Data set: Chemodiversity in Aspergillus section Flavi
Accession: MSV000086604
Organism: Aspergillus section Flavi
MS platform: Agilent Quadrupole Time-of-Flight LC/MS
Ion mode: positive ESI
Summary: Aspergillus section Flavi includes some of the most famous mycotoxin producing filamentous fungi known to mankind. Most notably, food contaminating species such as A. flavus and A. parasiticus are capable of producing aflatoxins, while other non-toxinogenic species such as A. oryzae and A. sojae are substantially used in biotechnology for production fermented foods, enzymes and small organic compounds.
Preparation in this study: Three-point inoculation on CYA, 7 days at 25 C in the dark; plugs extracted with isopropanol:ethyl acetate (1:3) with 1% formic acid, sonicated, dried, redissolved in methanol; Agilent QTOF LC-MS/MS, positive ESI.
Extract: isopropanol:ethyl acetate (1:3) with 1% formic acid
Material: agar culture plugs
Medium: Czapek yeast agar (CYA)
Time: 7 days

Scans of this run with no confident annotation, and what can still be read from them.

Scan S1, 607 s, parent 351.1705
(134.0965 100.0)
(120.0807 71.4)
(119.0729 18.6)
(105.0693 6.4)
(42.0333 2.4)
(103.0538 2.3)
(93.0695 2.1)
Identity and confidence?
Candidate ion formulas, none certain: C21H23N2O3+ 0.75. Top candidate: [M+H]+ of C21H22N2O3. If C21H23N2O3+: main product ions: 134.0965 C9H12N+, 120.0807 C8H10N+, 105.0693 C8H9+.

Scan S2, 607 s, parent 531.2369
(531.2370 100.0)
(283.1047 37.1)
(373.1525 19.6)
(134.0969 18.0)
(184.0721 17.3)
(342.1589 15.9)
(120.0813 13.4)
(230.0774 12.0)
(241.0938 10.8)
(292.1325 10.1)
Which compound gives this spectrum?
Small ions: 134.0969 C9H12N+, 120.0813 C8H10N+. Often a marker: 120.0813 (phenylalanine immonium); isomers are possible.

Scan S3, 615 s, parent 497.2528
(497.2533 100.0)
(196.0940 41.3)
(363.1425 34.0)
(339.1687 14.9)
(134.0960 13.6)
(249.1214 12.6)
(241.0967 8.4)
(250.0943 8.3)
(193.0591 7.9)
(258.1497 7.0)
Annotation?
[M+Na]+ of C28H34N4O3; a weak lead is Aspergillamide B, CC(=O)NC(CC(C)C)C(=O)N(C)C(Cc1ccccc1)C(=O)NC=Cc1c[nH]c2ccccc12 or something close to it.
Structure candidates for C28H34N4O3 [M+Na]+, most likely first: Aspergillamide B, CC(=O)NC(CC(C)C)C(=O)N(C)C(Cc1ccccc1)C(=O)NC=Cc1c[nH]c2ccccc12 (0.63); CCC(C)C(NC(C)=O)C(=O)N(C)C(Cc1ccccc1)C(=O)NC=Cc1c[nH]c2ccccc12 (0.07); other (0.30)
Annotated peaks: 134.0960 C9H12N+; 196.0940 C8H15NNaO3+; 241.0967 C14H13N2O2+; 250.0943 C13H13N3NaO+; 497.2533 C28H34N4NaO3+ precursor

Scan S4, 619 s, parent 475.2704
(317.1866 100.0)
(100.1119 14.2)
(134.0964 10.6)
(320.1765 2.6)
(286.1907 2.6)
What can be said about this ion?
[M+H]+ of C28H34N4O3; a weak lead is Aspergillamide B, CC(=O)NC(CC(C)C)C(=O)N(C)C(Cc1ccccc1)C(=O)NC=Cc1c[nH]c2ccccc12 or something close to it.
Structure candidates for C28H34N4O3 [M+H]+, most likely first: Aspergillamide B, CC(=O)NC(CC(C)C)C(=O)N(C)C(Cc1ccccc1)C(=O)NC=Cc1c[nH]c2ccccc12 (0.60); CCC(C)C(NC(C)=O)C(=O)N(C)C(Cc1ccccc1)C(=O)NC=Cc1c[nH]c2ccccc12 (0.08); other (0.32)
Annotated peaks: 100.1119 C6H14N+; 134.0964 C9H12N+; 317.1866 C18H25N2O3+ (loss of C10H10N2)

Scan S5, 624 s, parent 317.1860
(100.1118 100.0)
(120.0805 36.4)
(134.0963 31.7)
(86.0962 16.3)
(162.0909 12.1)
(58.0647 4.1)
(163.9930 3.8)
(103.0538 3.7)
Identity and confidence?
Tentative composition C18H25N2O3+. This scan alone may not settle the call.
Annotated peaks: 58.0647 C3H8N+; 86.0962 C5H12N+; 100.1118 C6H14N+; 120.0805 C8H10N+ (loss of C10H15NO3); 134.0963 C9H12N+ (loss of C9H13NO3); 162.0909 C10H12NO+ (loss of C8H13NO2)

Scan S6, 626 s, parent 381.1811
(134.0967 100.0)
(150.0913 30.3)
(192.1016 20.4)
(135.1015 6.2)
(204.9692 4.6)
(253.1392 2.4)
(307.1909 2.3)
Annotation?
Tentative composition C22H25N2O4+. This scan alone may not settle the call.
Annotated peaks: 134.0967 C9H12N+; 150.0913 C9H12NO+; 192.1016 C11H14NO2+ (loss of C11H11NO2)

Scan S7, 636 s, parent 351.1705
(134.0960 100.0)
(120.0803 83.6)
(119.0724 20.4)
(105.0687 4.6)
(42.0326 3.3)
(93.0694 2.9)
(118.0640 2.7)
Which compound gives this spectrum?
Candidate ion formulas, none certain: C21H23N2O3+ 0.68. Top candidate: [M+H]+ of C21H22N2O3. If C21H23N2O3+: peaks explained: 134.0960 C9H12N+, 120.0803 C8H10N+, 105.0687 C8H9+.

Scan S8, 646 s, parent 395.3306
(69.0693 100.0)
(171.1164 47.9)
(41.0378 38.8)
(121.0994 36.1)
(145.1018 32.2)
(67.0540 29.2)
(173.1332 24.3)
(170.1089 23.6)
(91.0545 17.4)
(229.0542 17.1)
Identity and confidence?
Tentative composition C28H43O+.
Structure candidates, most likely first: C=C(CCC(C)C1CCC2C3C=CC4=CC=CCC4(CO)C3CCC12C)C(C)C as [M+H]+ (0.12); 24-methylene-cholest-5-en-3beta,7beta,19-triol, C=C(CCC(C)C1CCC2C3C(O)C=C4CC(O)CCC4(CO)C3CCC12C)C(C)C as [M+H-2H2O]+ (0.07); CC(C)C(C)C=CC(C)C1CCC2C3=CC=C4CC(O)C=CC4(C)C3CCC21C as [M+H]+ (0.06); other (0.75)
Annotated peaks: 41.0378 C3H5+; 67.0540 C5H7+; 69.0693 C5H9+; 91.0545 C7H7+; 145.1018 C11H13+; 170.1089 C13H14+•; 171.1164 C13H15+

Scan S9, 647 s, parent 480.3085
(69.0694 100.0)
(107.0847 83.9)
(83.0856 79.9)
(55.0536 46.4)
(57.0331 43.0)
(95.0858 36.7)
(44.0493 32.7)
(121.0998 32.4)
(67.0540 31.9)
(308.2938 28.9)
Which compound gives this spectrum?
Likely the lipid LPE 18:1 (C23H46NO7P, [M+H]+).
Annotated peaks: 44.0493 C2H6N+; 55.0536 C4H7+; 57.0331 C3H5O+; 67.0540 C5H7+; 69.0694 C5H9+; 83.0856 C6H11+; 95.0858 C7H11+; 107.0847 C8H11+; 308.2938 C20H38NO+ (loss of C3H9O6P)

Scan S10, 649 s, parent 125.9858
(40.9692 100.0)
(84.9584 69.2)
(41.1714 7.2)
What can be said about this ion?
Likely inorganic or metal-containing ion. This scan alone may not settle the call.

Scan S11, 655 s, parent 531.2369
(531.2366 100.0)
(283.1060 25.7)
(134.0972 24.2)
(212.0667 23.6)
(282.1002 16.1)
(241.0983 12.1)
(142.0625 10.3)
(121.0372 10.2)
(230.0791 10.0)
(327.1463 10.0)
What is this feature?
Ion C31H32N4NaO3+, likely [M+Na]+ of C31H32N4O3; structure open.
Structure candidates for C31H32N4O3 [M+Na]+, most likely first: Miyakamide A1, CC(=O)NC(Cc1ccccc1)C(=O)N(C)C(Cc1ccccc1)C(=O)NC=Cc1c[nH]c2ccccc12 (0.43); other (0.57)
Annotated peaks: 121.0372 C4H6N2NaO+; 142.0625 C8H9NNa+; 282.1002 C17H13N3Na+; 327.1463 C20H20N2NaO+; 531.2366 C31H32N4NaO3+ precursor

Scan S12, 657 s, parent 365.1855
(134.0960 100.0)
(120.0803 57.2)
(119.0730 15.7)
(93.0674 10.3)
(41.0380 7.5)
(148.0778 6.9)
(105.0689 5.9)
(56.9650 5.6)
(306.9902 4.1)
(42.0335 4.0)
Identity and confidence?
Ion C22H25N2O3+, likely [M+H]+ of C22H24N2O3; structure open.
Annotated peaks: 41.0380 C3H5+; 105.0689 C8H9+; 119.0730 C8H9N+•; 120.0803 C8H10N+; 134.0960 C9H12N+

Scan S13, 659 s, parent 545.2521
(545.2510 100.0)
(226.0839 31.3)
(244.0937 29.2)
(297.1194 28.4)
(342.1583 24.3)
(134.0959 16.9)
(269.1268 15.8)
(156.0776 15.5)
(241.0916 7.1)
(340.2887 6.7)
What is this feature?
Small ions: 134.0959 C9H12N+.

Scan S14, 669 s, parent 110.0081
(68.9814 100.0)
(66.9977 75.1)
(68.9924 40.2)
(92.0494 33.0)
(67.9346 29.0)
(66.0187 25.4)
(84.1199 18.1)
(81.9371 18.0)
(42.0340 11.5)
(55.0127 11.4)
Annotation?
Likely inorganic or metal-containing ion. This scan alone may not settle the call.

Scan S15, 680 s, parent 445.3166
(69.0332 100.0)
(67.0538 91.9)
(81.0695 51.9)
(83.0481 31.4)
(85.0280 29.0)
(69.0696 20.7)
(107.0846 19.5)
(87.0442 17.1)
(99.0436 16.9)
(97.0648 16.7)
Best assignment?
Tentatively the lipid FA 18:2 ester of mannitol (C24H44O7, [M+H]+).
Annotated peaks: 67.0538 C5H7+; 69.0332 C4H5O+; 69.0696 C5H9+; 81.0695 C6H9+; 83.0481 C5H7O+; 85.0280 C4H5O2+; 87.0442 C4H7O2+; 97.0648 C6H9O+; 99.0436 C5H7O2+; 107.0846 C8H11+

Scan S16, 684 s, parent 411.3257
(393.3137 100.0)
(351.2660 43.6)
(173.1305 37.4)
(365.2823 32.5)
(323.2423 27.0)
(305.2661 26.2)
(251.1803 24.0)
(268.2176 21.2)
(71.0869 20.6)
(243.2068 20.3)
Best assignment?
Tentative composition C28H43O2+. Class: Steroids and steroid derivatives.
Annotated peaks: 268.2176 C20H28+•; 351.2660 C25H35O+ (loss of C3H8O); 365.2823 C26H37O+ (loss of C2H6O); 393.3137 C28H41O+ (loss of H2O)

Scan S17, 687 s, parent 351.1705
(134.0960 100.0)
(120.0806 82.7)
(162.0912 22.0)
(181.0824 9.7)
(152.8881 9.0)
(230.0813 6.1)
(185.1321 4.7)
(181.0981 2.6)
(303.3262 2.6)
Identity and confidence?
Small ions: 134.0960 C9H12N+, 120.0806 C8H10N+. Often a marker: 120.0806 (phenylalanine immonium); isomers are possible.

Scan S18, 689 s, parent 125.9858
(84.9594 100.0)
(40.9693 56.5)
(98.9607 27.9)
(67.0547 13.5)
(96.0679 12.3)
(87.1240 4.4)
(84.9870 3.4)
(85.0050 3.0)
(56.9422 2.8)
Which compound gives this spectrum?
Likely inorganic or metal-containing ion.

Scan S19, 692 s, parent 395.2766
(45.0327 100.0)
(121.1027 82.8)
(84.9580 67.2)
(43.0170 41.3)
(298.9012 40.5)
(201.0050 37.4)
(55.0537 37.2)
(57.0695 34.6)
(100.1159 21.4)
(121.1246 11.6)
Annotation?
Small ions: 57.0695 C4H9+, 55.0537 C4H7+, 45.0327 C2H5O+, 43.0170 C2H3O+.

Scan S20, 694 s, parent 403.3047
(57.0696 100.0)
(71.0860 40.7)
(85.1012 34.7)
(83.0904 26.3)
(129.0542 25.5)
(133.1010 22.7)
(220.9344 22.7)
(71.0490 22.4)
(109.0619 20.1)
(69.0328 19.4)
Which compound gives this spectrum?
Small ions: 133.1010 C10H13+, 85.1012 C6H13+, 71.0860 C5H11+, 71.0490 C4H7O+, 57.0696 C4H9+.

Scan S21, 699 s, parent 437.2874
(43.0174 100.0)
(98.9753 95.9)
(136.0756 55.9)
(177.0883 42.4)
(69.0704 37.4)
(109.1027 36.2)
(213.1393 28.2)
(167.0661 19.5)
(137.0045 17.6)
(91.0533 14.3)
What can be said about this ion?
The ion is C23H42NaO6+. This ion alone may not settle the call.

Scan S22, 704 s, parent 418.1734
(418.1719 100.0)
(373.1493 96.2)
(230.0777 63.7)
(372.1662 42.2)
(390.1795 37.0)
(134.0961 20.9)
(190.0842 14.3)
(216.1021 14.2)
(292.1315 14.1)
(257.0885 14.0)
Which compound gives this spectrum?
Ion C22H25N3NaO4+, likely [M+Na]+ of C22H25N3O4; structure open.
Annotated peaks: 134.0961 C9H12N+; 190.0842 C9H13NNaO2+; 216.1021 C13H14NO2+; 230.0777 C11H13NNaO3+ (loss of C11H12N2O); 257.0885 C12H14N2NaO3+ (loss of C10H11NO); 372.1662 C21H23N3NaO2+ (loss of CH2O2); 390.1795 C21H25N3NaO3+ (loss of CO); 418.1719 C22H25N3NaO4+ precursor

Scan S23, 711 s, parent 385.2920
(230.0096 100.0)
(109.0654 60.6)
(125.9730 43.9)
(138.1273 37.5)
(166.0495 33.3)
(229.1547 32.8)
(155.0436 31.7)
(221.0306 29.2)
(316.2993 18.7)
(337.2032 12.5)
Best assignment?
Small ions: 138.1273 C9H16N+, 109.0654 C7H9O+.

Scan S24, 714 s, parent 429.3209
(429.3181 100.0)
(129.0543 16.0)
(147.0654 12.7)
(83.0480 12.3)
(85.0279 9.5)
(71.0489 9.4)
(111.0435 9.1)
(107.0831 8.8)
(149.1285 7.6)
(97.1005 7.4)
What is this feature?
Tentative composition C24H45O6+.
Annotated peaks: 71.0489 C4H7O+; 83.0480 C5H7O+; 85.0279 C4H5O2+; 97.1005 C7H13+; 111.0435 C6H7O2+; 129.0543 C6H9O3+; 147.0654 C6H11O4+; 429.3181 C24H45O6+ precursor

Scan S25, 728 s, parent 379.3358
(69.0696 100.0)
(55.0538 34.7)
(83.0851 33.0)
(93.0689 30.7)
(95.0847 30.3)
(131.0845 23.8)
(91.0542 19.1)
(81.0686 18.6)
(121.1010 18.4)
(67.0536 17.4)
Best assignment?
The ion is C28H43+. This scan alone may not settle the call.
Structure candidates, most likely first: Ergosterol, CC(C)C(C)C=CC(C)C1CCC2C3=CC=C4CC(O)CCC4(C)C3CCC21C as [M+H-H2O]+ (0.23); CC(C)C(C)C=CC(C)C1CCC2C3C(O)C=C4CC(O)CCC4(C)C3CCC12C as [M+H-2H2O]+ (0.07); CC1=C(C=CC2=CCCC3(C)C2CCC3C(C)C=CC(C)C(C)C)CC(O)CC1 as [M+H-H2O]+ (0.04); ergosta-7,22-diene-3beta,6beta-diol, CC(C)C(C)C=CC(C)C1CCC2C3=CC(O)C4CC(O)CCC4(C)C3CCC21C as [M+H-2H2O]+ (0.03); other (0.63)
Annotated peaks: 55.0538 C4H7+; 67.0536 C5H7+; 69.0696 C5H9+; 83.0851 C6H11+; 91.0542 C7H7+; 93.0689 C7H9+; 95.0847 C7H11+; 121.1010 C9H13+; 131.0845 C10H11+

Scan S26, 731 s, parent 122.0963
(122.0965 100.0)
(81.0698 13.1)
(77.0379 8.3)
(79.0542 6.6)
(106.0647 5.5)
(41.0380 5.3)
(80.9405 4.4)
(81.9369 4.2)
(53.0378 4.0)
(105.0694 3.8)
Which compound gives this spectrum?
The ion is C8H12N+. This scan alone may not settle the call.
Annotated peaks: 41.0380 C3H5+ (loss of C5H7N); 53.0378 C4H5+ (loss of C4H7N); 77.0379 C6H5+ (loss of C2H7N); 79.0542 C6H7+ (loss of C2H5N); 81.0698 C6H9+ (loss of C2H3N); 105.0694 C8H9+ (loss of NH3); 106.0647 C7H8N+ (loss of CH4); 122.0965 C8H12N+ precursor

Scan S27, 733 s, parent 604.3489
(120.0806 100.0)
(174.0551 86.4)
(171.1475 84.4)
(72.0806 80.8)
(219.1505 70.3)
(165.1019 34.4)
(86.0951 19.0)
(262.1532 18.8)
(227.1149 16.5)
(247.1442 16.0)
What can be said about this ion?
Ion C34H46N5O5+, likely [M+H]+ of C34H45N5O5; structure open.
Structure candidates for C34H45N5O5 [M+H]+, most likely first: Nidulanin A, C=CC(C)(C)Nc1ccccc1C(=O)CC1NC(=O)C(C(C)C)NC(=O)C(C(C)C)NC(=O)C(Cc2ccccc2)NC1=O (0.45); C=CC(C)(C)Nc1ccccc1C(=O)CC1NC(=O)C(Cc2ccccc2)NC(=O)C(C(C)C)NC(=O)C(C(C)C)NC1=O (0.12); other (0.43)
Annotated peaks: 72.0806 C4H10N+; 120.0806 C8H10N+; 165.1019 C9H13N2O+; 174.0551 C10H8NO2+; 247.1442 C14H19N2O2+; 262.1532 C14H20N3O2+

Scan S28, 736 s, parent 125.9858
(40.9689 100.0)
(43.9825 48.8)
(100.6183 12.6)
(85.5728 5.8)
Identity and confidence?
Likely inorganic or metal-containing ion. This scan alone may not settle the call.

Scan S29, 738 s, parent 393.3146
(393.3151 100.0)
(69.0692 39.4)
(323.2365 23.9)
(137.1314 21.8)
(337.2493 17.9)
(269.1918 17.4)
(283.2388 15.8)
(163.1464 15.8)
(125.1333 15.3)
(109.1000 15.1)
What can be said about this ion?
Tentative composition C28H41O+.

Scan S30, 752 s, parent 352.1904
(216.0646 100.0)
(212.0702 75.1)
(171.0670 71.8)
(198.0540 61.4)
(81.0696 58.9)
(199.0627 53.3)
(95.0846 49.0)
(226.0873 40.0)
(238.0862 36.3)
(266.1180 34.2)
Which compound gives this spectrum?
Tentative composition C22H26NO3+.
Annotated peaks: 81.0696 C6H9+; 95.0846 C7H11+; 171.0670 C11H9NO+•; 198.0540 C12H8NO2+ (loss of C10H18O); 199.0627 C12H9NO2+•; 212.0702 C13H10NO2+ (loss of C9H16O); 216.0646 C12H10NO3+ (loss of C10H16); 238.0862 C15H12NO2+ (loss of C7H14O); 266.1180 C17H16NO2+ (loss of C5H10O)
